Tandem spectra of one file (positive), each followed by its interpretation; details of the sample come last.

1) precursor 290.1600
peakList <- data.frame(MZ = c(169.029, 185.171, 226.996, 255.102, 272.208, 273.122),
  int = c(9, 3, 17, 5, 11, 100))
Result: The ion is C13H24NO6+. This scan alone may not settle the call. Retention time: 0.5 min.

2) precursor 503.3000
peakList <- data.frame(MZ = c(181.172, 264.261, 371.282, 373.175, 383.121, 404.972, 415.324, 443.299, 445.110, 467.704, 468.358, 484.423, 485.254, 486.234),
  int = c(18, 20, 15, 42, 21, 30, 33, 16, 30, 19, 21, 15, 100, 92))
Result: Ion formula probably C29H43O7+. Retention time: 0.2 min.

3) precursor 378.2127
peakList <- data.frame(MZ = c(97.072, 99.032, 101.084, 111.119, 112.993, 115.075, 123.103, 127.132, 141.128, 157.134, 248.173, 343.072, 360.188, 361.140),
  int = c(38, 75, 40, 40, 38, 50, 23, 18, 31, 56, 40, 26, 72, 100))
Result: Small ions: 157.134 C8H17N2O+, 141.128 C9H17O+. Retention time: 0.0 min.

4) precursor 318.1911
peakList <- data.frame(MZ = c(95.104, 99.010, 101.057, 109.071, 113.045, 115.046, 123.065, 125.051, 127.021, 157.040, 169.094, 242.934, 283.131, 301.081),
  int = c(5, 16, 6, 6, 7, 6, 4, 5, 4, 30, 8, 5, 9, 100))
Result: The ion is C15H28NO6+. This scan alone may not settle the call. Some main peaks are unassigned, so the spectrum may be mixed. Retention time: 0.4 min.

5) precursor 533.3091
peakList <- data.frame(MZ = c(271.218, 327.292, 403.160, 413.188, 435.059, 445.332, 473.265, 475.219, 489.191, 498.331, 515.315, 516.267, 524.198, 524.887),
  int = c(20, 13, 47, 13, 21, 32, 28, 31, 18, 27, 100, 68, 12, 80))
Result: Ion formula probably C30H45O8+. This scan alone may not settle the call. Some main peaks are unassigned, so the spectrum may be mixed. Retention time: 0.4 min.

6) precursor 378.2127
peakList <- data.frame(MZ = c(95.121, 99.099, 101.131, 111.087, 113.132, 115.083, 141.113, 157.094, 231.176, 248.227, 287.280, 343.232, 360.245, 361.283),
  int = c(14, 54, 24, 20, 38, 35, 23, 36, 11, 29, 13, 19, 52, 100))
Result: Ion formula probably C17H32NO8+. This scan alone may not settle the call. Some main peaks are unassigned, so the spectrum may be mixed. Retention time: 0.8 min.

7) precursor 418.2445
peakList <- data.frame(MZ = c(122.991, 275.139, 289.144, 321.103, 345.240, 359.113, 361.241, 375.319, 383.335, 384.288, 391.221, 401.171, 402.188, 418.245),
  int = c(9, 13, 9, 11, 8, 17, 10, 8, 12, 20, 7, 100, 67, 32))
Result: Ion formula probably C20H36NO8+. This scan alone may not settle the call. Some main peaks are unassigned, so the spectrum may be mixed. Retention time: 0.7 min.

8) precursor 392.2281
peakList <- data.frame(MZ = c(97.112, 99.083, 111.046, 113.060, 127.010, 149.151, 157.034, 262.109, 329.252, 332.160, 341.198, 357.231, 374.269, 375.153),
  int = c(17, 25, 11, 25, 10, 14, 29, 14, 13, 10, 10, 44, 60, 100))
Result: Small ions: 113.060 C6H9O2+. Retention time: 0.7 min.

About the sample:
Species: Homo sapiens
MS platform: LTQ Velos ETD
Sample: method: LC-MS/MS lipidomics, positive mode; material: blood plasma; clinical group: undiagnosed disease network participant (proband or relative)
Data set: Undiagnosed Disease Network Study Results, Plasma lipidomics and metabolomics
